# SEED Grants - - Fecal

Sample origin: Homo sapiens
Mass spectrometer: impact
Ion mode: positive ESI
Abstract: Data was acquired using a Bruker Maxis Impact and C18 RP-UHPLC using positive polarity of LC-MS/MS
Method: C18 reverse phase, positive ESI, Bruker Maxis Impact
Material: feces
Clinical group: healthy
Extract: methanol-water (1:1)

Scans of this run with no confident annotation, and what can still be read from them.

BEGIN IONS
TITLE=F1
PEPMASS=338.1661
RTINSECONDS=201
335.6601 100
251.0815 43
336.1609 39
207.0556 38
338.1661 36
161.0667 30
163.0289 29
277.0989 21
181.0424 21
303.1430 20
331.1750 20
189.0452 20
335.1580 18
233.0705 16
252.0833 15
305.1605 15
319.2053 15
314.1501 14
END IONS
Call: Not annotated.

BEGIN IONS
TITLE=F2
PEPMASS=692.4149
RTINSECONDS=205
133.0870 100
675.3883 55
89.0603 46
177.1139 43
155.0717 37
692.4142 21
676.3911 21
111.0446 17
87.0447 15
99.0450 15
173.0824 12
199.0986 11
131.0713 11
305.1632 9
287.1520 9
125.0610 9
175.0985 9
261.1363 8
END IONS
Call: Losses from the precursor: NH3 to 675.3883. By mass alone: 111.0446 C6H7O2+, 99.0450 C5H7O2+, 89.0603 C4H9O2+, 87.0447 C4H7O2+. Often a marker: 89.0603 (polyethylene glycol unit); isomers are possible.

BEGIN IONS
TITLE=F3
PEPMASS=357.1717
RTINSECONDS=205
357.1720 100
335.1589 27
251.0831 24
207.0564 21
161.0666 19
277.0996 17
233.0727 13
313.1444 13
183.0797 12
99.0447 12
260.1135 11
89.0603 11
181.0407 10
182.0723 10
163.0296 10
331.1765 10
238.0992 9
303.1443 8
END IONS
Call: By mass alone: 99.0447 C5H7O2+, 89.0603 C4H9O2+. Often a marker: 89.0603 (polyethylene glycol unit); isomers are possible.

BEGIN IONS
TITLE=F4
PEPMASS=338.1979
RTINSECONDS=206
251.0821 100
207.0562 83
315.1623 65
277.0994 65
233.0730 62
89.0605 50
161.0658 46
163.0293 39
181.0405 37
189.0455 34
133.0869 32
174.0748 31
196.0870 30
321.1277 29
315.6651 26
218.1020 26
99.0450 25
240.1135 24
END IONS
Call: By mass alone: 99.0450 C5H7O2+, 89.0605 C4H9O2+. Often a marker: 89.0605 (polyethylene glycol unit); isomers are possible.

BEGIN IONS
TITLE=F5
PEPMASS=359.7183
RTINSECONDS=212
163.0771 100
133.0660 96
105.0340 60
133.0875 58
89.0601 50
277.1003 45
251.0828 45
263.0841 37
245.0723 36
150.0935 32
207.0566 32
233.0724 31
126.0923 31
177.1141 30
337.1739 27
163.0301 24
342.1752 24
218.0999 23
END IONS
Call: By mass alone: 126.0923 C7H12NO+, 89.0601 C4H9O2+. Often a marker: 89.0601 (polyethylene glycol unit); isomers are possible.

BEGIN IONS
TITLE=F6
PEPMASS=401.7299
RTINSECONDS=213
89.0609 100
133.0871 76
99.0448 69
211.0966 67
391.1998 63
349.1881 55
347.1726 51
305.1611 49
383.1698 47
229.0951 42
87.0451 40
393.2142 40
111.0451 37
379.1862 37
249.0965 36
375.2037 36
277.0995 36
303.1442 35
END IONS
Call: By mass alone: 111.0451 C6H7O2+, 99.0448 C5H7O2+, 87.0451 C4H7O2+.

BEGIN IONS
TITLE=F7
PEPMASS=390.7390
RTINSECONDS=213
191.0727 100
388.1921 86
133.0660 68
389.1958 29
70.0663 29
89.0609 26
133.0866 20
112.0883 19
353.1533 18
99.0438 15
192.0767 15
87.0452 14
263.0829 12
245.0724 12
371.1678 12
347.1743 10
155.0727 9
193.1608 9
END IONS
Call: By mass alone: 70.0663 C4H8N+. Often a marker: 70.0663 (proline immonium); isomers are possible.

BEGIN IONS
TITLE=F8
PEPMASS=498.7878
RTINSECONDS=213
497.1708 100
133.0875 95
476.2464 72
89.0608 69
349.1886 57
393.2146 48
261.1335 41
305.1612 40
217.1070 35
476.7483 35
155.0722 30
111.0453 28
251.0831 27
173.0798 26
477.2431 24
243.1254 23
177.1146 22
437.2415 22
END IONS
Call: By mass alone: 89.0608 C4H9O2+. Often a marker: 89.0608 (polyethylene glycol unit); isomers are possible.
